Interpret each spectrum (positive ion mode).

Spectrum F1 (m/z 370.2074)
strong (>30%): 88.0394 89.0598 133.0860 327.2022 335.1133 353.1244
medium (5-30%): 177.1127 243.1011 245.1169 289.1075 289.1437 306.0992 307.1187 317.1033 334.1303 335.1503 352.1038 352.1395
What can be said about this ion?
Ion C15H32NO9+, likely [M+H]+ of C15H31NO9; structure open. Elutes at 3.6 min.

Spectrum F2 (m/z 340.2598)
strong (>30%): 209.1651 [C12H21N2O+] 322.2493 [C18H32N3O2+ (H2O lost)] 340.2594 [precursor]
medium (5-30%): 96.0809 [C6H10N+] 113.1074 [C6H13N2+] 114.0916 [C6H12NO+] 226.1917 [C12H24N3O+] 227.1758 [C12H23N2O2+] 322.1295
weak (<5%): 259.0978 276.1252 280.1210 294.1352 304.1205 305.1035 305.1401 323.1111 323.1528
Annotation?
[M+H]+ of C18H33N3O3; best candidate, uncertain: O=C1CCCCCNC(=O)CCCCCNC(=O)CCCCCN1. Elutes at 3.8 min.
Ranked candidates: 69% O=C1CCCCCNC(=O)CCCCCNC(=O)CCCCCN1 as [M+H]+ | 3% 6-[6-(6-aminohexanoylamino)hexanoylamino]hexanoic acid, NCCCCCC(=O)NCCCCCC(=O)NCCCCCC(=O)O as [M+H-H2O]+ | 28% not listed

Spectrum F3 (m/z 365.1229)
strong (>30%): 365.1237 [precursor]
medium (5-30%): 199.1115 [C14H15O+] 211.1124 [C15H15O+] 213.0913 [C14H13O2+] 213.1278 [C15H17O+] 227.1070 [C15H15O2+] 241.1221 [C16H17O2+] 255.1018 [C16H15O3+] 255.1383 273.1131 [C16H17O4+ (C2H4O4 lost)] 283.1317 301.1085 [C17H17O5+ (CH2O2 + H2O lost)] 301.1451 319.1219 329.1032 [C18H17O6+ (2 H2O lost)] 329.1404 347.1161 347.1548
Annotation?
Ion formula probably C18H21O8+. Elutes at 3.9 min.

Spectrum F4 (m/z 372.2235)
strong (>30%): 89.0598 [C4H9O2+] 117.0547 [C5H9O3+] 133.0860 [C6H13O3+] 283.1755 [C12H27O7+ (C3H7NO2 lost)] 372.2180
medium (5-30%): 114.0915 177.1124 [C8H17O4+] 227.1758 273.1123 291.1228 309.0972 309.1337 319.1179 337.0920 337.1290 355.1018 355.1406 355.1982
Best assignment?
Tentatively COC(=O)COCCOCCOCCOCCOCCOCCO or a related isomer (C15H30O9, [M+NH4]+). Elutes at 3.8 min.
Ranked candidates for C15H30O9 [M+NH4]+: 16% COC(=O)COCCOCCOCCOCCOCCOCCO | 4% O=C(O)CCOCCOCCOCCOCCOCCOCCO | 80% not listed

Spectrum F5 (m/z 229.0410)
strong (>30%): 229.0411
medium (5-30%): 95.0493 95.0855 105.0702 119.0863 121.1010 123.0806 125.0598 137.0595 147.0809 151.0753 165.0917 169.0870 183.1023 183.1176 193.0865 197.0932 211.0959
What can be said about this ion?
Composition C10H10N2NaOS+; not identified further. This ion alone may not settle the call. Elutes at 3.8 min.

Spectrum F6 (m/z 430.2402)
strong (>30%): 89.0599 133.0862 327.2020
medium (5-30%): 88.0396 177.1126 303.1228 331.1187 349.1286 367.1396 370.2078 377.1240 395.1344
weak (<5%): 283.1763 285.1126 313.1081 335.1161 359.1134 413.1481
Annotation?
Fragments with one fitting formula: 133.0862 C6H13O3+, 89.0599 C4H9O2+, 88.0396 C3H6NO2+. Commonly read as 133.0862 (polyethylene glycol unit), 89.0599 (polyethylene glycol unit), though other structures fit. Formula: undetermined. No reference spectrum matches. Elutes at 3.8 min.

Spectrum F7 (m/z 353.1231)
strong (>30%): 215.1071 [C14H15O2+] 243.1010 [C15H15O3+] 261.1110 271.1324 289.1080 [C16H17O5+ (CH2O2 + H2O lost)] 289.1443 307.1195 317.1036 317.1404 335.1159 335.1555 353.1238 [precursor]
medium (5-30%): 187.1117 [C13H15O+] 199.1121 [C14H15O+] 201.0916 [C13H13O2+] 203.1064 [C13H15O2+] 229.0864 [C14H13O3+] 271.0970 [C16H15O4+ (CH6O4 lost)]
Which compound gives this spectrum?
Ion formula probably C17H21O8+. Elutes at 3.9 min.

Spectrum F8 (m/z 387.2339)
strong (>30%): 89.0598 [C4H9O2+] 133.0860 [C6H13O3+] 327.2017 [C14H31O8+ (CH4N2O lost)]
medium (5-30%): 88.0395 [C3H6NO2+] 177.1124 [C8H17O4+] 239.1489 [C10H23O6+] 283.1752 [C12H27O7+]
weak (<5%): 87.0443 107.0706 219.1022 221.1379 [C10H21O5+] 305.1011 306.1042 323.1131 351.1080 352.1085 352.1459 370.2068
Best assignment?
Ion C15H35N2O9+, likely [M+NH4]+ of C15H31NO9; structure open. Elutes at 3.6 min.
Ranked candidates for C15H31NO9 [M+NH4]+: 20% NC(=O)OCCOCCOCCOCCOCCOCCOCCO (in silico) | 80% not listed

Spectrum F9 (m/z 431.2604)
strong (>30%): 89.0599 [C4H9O2+] 133.0861 [C6H13O3+] 371.2282 [C16H35O9+ (CH4N2O lost)]
medium (5-30%): 88.0395 [C3H6NO2+] 177.1124 [C8H17O4+] 283.1755 [C12H27O7+]
weak (<5%): 87.0442 [C4H7O2+] 107.0703 131.0704 195.1229 221.1386 239.1492 327.2018 [C14H31O8+] 378.1247 396.1353 413.1241
Annotation?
Ion C17H39N2O10+, likely [M+NH4]+ of C17H35NO10; structure open. Elutes at 3.9 min.
Ranked candidates for C17H35NO10 [M+NH4]+: 22% NC(=O)OCCOCCOCCOCCOCCOCCOCCOCCO (in silico) | 78% not listed

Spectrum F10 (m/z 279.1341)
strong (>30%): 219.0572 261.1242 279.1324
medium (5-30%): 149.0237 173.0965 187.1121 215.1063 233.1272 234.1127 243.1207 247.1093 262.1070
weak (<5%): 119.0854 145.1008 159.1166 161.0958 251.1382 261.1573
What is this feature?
Composition C14H19N2O4+; not identified further. A better scan would help confirm this. Elutes at 3.6 min.

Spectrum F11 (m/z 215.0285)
strong (>30%): 94.0265 [C3H5NNaO+] 215.0287 [precursor]
medium (5-30%): 143.9916 [C3H7NNaS2+ (C3H5NO lost)]
weak (<5%): 81.0702 [C6H9+] 93.0698 95.0494 [C6H7O+] 107.0857 109.0649 119.0858 123.0806 137.0960 151.0754 169.0861 169.1013 173.0966 179.1076 187.1117 198.1492
Best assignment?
[M+Na]+ of C6H12N2OS2; best candidate, uncertain: (3-amino-3-oxopropyl) N,N-dimethylcarbamodithioate, CN(C)C(=S)SCCC(N)=O. This ion alone may not settle the call. Elutes at 3.9 min.

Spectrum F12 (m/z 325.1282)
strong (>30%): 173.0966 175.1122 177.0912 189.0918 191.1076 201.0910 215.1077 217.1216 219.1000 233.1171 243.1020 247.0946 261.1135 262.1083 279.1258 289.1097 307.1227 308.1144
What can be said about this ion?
Mass differences fit CH2O2 + H2O to 261.1135. Formula: undetermined. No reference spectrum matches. Elutes at 3.9 min.

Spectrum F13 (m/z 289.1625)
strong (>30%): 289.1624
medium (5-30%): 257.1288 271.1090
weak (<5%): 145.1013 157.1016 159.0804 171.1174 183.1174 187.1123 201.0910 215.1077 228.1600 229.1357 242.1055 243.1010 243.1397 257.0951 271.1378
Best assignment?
Ion formula probably C12H26NaO6+. This ion alone may not settle the call. Elutes at 3.7 min.

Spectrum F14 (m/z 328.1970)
strong (>30%): 117.0548 [C5H9O3+]
medium (5-30%): 89.0599 [C4H9O2+] 103.0754 [C5H11O2+] 133.0861 [C6H13O3+] 161.0815 [C7H13O4+] 177.1127 [C8H17O4+] 293.1025 311.1721
weak (<5%): 87.0444 103.0390 [C4H7O3+] 247.0968 264.1245 265.1072 275.0918 292.1160 293.1388 310.1318 311.1145
Identity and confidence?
Tentatively COC(=O)COCCOCCOCCOCCOCCO or a related isomer (C13H26O8, [M+NH4]+). Elutes at 3.8 min.
Ranked candidates for C13H26O8 [M+NH4]+: 24% COC(=O)COCCOCCOCCOCCOCCO | 76% not listed

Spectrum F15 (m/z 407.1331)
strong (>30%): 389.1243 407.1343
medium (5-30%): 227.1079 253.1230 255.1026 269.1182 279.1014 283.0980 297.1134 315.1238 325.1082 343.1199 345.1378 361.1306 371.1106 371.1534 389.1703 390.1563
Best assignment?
Likely calcium adduct ion: CaC18H27N2O4S+. Elutes at 3.6 min.

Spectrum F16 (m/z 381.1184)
strong (>30%): 317.1030 [C17H17O6+ (CH2O2 + H2O lost)] 317.1404 345.1362 363.1099 363.1509 381.1174 [precursor]
medium (5-30%): 215.1074 [C14H15O2+] 227.1071 [C15H15O2+] 243.1025 [C15H15O3+] 257.1175 [C16H17O3+] 271.0974 [C16H15O4+] 271.1306 289.1080 [C16H17O5+ (C2H4O4 lost)] 299.1284 331.1282 335.1115 349.1389 364.1388
Best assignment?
Ion formula probably C18H21O9+. Elutes at 3.7 min.

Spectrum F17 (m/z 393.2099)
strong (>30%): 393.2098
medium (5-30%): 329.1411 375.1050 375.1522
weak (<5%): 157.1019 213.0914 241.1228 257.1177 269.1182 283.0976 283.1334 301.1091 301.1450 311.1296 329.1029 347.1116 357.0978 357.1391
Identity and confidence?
Composition C16H34NaO9+; not identified further. This ion alone may not settle the call. Elutes at 3.7 min.

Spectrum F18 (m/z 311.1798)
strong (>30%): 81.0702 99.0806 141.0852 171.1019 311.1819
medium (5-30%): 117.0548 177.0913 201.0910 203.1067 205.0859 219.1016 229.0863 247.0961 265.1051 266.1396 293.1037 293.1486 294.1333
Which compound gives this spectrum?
Fragments with one fitting formula: 117.0548 C5H9O3+, 99.0806 C6H11O+, 81.0702 C6H9+. Formula: undetermined. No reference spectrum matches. Elutes at 3.8 min.

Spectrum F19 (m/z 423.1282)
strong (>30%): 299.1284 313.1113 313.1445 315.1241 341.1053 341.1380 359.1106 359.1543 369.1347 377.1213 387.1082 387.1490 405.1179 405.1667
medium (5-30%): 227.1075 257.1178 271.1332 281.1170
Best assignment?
Mass differences fit H2O to 405.1179, 2 H2O to 387.1082. Formula: undetermined. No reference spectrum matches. Elutes at 3.9 min.

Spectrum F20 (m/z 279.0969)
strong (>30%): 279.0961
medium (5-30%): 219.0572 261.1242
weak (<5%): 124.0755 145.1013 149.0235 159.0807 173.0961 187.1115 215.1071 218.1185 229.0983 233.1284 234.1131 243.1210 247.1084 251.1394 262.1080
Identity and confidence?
Likely calcium adduct ion: CaC13H21NOS+. Elutes at 3.6 min.

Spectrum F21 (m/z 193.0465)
strong (>30%): 88.0217 [C3H6NS+] 122.0094 [C3H8NS2+ (C3H5NO lost)]
medium (5-30%): 176.0200 [C6H10NOS2+ (NH3 lost)]
weak (<5%): 111.0553
Annotation?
[M+H]+ of C6H12N2OS2; best candidate, uncertain: (3-amino-3-oxopropyl) N,N-dimethylcarbamodithioate, CN(C)C(=S)SCCC(N)=O. Likely class: Carboxylic acids and derivatives. Elutes at 3.9 min.
Ranked candidates for C6H12N2OS2 [M+H]+: 59% (3-amino-3-oxopropyl) N,N-dimethylcarbamodithioate, CN(C)C(=S)SCCC(N)=O | 41% not listed

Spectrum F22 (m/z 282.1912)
strong (>30%): 89.0598 [C4H9O2+] 133.0860 [C6H13O3+] 177.1123 [C8H17O4+]
medium (5-30%): 264.1238 282.1930 [precursor]
weak (<5%): 87.0442 93.0698 107.0704 107.0857 131.0702 204.1021 218.1177 236.0935 236.1272 246.1130 264.0882 264.1614 265.1643
Which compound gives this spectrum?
[M+NH4]+ of C12H24O6, probably 18-Crown-6, C1COCCOCCOCCOCCOCCO1. Elutes at 3.6 min.
Ranked candidates for C12H24O6 [M+NH4]+: 77% 18-Crown-6, C1COCCOCCOCCOCCOCCO1 | 23% not listed

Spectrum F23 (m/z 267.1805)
strong (>30%): 89.0598 [C4H9O2+]
medium (5-30%): 103.0755 [C5H11O2+] 133.0860 [C6H13O3+] 147.1016 [C7H15O3+] 221.1308 249.1257 250.1079
weak (<5%): 87.0442 107.0704 [C4H11O3+] 151.0968 [C6H15O4+] 152.1069 161.0967 175.0752 175.1118 177.0906 204.1016 209.1387 222.1132
Identity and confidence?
Ion C12H27O6+, likely [M+H]+ of C12H26O6; structure open. Elutes at 3.6 min.
Ranked candidates for C12H26O6 [M+H]+: 8% CC(CO)OCC(C)OCCOCCOCCO (in silico) | 4% CC(CO)OC(C)COCCOCCOCCO (in silico) | 3% CC(O)COC(C)COCCOCCOCCO (in silico) | 85% not listed

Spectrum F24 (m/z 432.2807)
strong (>30%): 89.0598 [C4H9O2+] 133.0861 [C6H13O3+]
medium (5-30%): 87.0442 [C4H7O2+] 177.1124 [C8H17O4+] 415.2542 [C18H39O10+ (NH3 lost)]
weak (<5%): 107.0705 131.0704 221.1386 239.1492 283.1754 327.2015 371.2286
Best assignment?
[M+NH4]+ of C18H38O10, probably Nonaethylene glycol, OCCOCCOCCOCCOCCOCCOCCOCCOCCO. Likely class: Organooxygen compounds. Elutes at 3.9 min.
Ranked candidates for C18H38O10 [M+NH4]+: 88% Nonaethylene glycol, OCCOCCOCCOCCOCCOCCOCCOCCOCCO | 12% not listed

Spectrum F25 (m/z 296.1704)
strong (>30%): 87.0442 [C4H7O2+] 89.0598 [C4H9O2+] 103.0390 [C4H7O3+]
medium (5-30%): 103.0754 [C5H11O2+] 131.0703 [C6H11O3+] 133.0860 [C6H13O3+] 147.0652 [C6H11O4+] 163.0969 [C7H15O4+] 175.0968 [C8H15O4+] 177.1122 [C8H17O4+] 191.0916 [C8H15O5+] 250.1070 251.1472 269.1600 [C11H25O7+ (HCN lost)] 278.1038 278.1398 279.1448 [C12H23O7+ (NH3 lost)]
weak (<5%): 232.0967
Annotation?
[M+NH4]+ of C12H22O7; best candidate, uncertain: 1,4,7,10,13,16-hexaoxacyclooctadecan-2-one, O=C1COCCOCCOCCOCCOCCO1. Elutes at 3.7 min.
Ranked candidates for C12H22O7 [M+NH4]+: 65% 1,4,7,10,13,16-hexaoxacyclooctadecan-2-one, O=C1COCCOCCOCCOCCOCCO1 | 35% not listed

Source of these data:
Source given for the study: environmental samples
Acquired on: Q Exactive
Material: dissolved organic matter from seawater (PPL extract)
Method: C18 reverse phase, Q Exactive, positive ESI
Extract: solid phase extraction (PPL), methanol
Dataset: Lab ETNP 2017 and 2018
